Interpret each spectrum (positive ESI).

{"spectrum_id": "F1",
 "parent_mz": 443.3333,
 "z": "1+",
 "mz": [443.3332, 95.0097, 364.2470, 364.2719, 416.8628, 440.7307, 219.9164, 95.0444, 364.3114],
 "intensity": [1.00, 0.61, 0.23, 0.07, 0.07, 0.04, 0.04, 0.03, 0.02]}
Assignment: Best ion formula, uncertain: C23H48NaO6+. This scan alone may not settle the call. Confidence 0.80. Observed at 9.6 min.
Structure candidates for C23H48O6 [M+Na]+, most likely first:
  2-[2-[2-[2-(2-tridecoxyethoxy)ethoxy]ethoxy]ethoxy]ethanol, CCCCCCCCCCCCCOCCOCCOCCOCCOCCO: 20%
  CC(C)CCCCCCCCCCOCCOCCOCCOCCOCCO: 3%
  not listed: 77%

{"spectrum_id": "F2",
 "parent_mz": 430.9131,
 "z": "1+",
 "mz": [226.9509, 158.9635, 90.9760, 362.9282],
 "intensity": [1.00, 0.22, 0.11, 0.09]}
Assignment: Likely inorganic or metal-containing ion. Confidence 0.80. Observed at 9.8 min.

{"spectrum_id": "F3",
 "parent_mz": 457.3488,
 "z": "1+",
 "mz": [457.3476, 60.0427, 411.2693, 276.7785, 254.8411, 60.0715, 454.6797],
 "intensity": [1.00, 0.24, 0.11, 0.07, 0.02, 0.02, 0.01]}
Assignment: Best ion formula, uncertain: C24H50NaO6+. This scan alone may not settle the call. Observed at 9.5 min.

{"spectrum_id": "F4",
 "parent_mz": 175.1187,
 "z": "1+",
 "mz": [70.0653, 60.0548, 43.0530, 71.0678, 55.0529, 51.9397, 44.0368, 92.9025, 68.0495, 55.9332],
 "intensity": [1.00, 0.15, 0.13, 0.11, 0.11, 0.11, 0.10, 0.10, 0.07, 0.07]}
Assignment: C6H15N4O2+; most likely C6H14N4O2 as [M+H]+. No structure assigned. This scan alone may not settle the call. Confidence 0.90. Observed at 9.9 min.
Structure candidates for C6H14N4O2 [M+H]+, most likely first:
  Arginine, NC(N)=NCCCC(N)C(=O)O: 39%
  not listed: 61%

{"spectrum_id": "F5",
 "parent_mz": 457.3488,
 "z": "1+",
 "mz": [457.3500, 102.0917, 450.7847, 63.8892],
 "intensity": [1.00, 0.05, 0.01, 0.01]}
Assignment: Best ion formula, uncertain: C24H50NaO6+. This scan alone may not settle the call. Observed at 9.0 min.

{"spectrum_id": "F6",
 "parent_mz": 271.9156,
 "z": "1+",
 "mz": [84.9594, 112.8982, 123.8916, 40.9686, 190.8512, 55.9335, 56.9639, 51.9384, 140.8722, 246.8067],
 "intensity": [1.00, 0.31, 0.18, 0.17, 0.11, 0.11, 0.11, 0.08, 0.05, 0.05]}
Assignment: Likely inorganic or metal-containing ion. This scan alone may not settle the call. Confidence 0.77. Observed at 9.9 min.

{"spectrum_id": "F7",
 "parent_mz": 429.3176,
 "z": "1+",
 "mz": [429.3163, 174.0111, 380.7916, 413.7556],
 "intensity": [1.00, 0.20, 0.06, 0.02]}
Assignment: Best ion formula, uncertain: C22H46NaO6+. This scan alone may not settle the call. Observed at 9.7 min.

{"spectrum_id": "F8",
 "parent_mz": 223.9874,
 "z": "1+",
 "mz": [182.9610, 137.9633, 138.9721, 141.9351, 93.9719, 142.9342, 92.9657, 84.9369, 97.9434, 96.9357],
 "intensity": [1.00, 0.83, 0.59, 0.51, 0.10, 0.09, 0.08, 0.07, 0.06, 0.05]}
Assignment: Likely inorganic or metal-containing ion. Confidence 0.80. Observed at 9.8 min.

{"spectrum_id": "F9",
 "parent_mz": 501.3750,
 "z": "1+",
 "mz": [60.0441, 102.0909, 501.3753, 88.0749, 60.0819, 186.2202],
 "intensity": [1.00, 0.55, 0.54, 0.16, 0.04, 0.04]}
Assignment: Best ion formula, uncertain: C26H54NaO7+. This scan alone may not settle the call. Much of the strong signal is not assigned to this ion. Observed at 9.7 min.

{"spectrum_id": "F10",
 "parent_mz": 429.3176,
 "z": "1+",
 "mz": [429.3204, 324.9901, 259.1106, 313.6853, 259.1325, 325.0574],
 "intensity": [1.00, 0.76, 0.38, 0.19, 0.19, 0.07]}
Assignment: Best ion formula, uncertain: C22H46NaO6+. This scan alone may not settle the call. Observed at 9.3 min.

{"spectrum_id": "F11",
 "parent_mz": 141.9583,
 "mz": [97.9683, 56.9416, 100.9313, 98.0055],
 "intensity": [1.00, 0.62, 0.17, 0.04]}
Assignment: Likely inorganic or metal-containing ion. Confidence 0.80. Observed at 10.0 min.

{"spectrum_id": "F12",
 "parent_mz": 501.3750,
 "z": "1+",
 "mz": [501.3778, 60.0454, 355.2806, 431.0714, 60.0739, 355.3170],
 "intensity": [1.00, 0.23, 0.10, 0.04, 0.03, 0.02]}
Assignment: Best ion formula, uncertain: C26H54NaO7+. This scan alone may not settle the call. Observed at 9.2 min.

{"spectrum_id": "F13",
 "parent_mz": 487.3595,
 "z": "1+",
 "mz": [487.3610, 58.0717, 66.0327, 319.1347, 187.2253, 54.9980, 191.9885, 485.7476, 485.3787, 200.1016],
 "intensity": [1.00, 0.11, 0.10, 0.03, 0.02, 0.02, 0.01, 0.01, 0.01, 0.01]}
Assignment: Best ion formula, uncertain: C25H52NaO7+. This scan alone may not settle the call. Observed at 9.4 min.

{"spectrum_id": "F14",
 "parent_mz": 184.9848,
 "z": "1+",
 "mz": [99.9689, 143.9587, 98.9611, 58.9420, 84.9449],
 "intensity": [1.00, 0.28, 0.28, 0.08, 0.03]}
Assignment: Likely inorganic or metal-containing ion. Confidence 0.80. Observed at 9.9 min.

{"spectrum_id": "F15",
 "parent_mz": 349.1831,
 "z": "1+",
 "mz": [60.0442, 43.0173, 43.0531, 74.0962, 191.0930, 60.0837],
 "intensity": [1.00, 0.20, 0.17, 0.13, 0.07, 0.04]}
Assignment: Low-mass fragments fit 60.0442 C2H6NO+, 43.0531 C3H7+, 43.0173 C2H3O+. Observed at 9.7 min.

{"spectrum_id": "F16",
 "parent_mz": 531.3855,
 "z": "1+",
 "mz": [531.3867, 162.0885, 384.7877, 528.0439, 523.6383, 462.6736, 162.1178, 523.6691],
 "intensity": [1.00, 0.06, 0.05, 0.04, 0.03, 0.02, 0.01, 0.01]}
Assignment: The ion is C27H56NaO8+. This ion alone may not settle the call. Observed at 9.0 min.

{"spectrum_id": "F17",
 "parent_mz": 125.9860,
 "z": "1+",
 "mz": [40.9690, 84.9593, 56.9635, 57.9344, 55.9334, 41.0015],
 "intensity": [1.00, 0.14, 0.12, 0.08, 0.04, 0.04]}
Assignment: Likely inorganic or metal-containing ion. Confidence 0.80. Observed at 9.9 min.

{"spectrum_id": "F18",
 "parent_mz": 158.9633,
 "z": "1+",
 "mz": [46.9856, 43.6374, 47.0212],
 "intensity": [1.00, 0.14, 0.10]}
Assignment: Likely inorganic or metal-containing ion. This scan alone may not settle the call. Confidence 0.72. Observed at 9.8 min.

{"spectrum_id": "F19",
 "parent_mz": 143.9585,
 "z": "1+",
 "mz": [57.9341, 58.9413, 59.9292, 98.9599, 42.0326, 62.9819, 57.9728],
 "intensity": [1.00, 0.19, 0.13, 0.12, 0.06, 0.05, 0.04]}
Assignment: Likely inorganic or metal-containing ion. Confidence 0.80. Observed at 9.9 min.

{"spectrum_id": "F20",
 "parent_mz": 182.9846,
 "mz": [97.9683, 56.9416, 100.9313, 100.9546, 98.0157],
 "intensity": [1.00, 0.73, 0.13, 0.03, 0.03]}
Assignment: Probably not a sample metabolite as such: iron adduct ion, FeC5H7N2O2+. Confidence 0.81. Observed at 10.0 min.

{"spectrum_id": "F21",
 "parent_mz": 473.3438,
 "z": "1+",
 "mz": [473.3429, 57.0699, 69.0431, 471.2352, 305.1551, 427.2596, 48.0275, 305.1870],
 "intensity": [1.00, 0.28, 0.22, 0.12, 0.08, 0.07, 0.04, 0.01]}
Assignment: Best ion formula, uncertain: C24H50NaO7+. This scan alone may not settle the call. Observed at 9.3 min.

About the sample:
Organism: Thapsia garganica
Preparation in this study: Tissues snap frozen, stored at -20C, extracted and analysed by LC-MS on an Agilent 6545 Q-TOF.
Dataset: Thapsia Chemical Defense
Tags: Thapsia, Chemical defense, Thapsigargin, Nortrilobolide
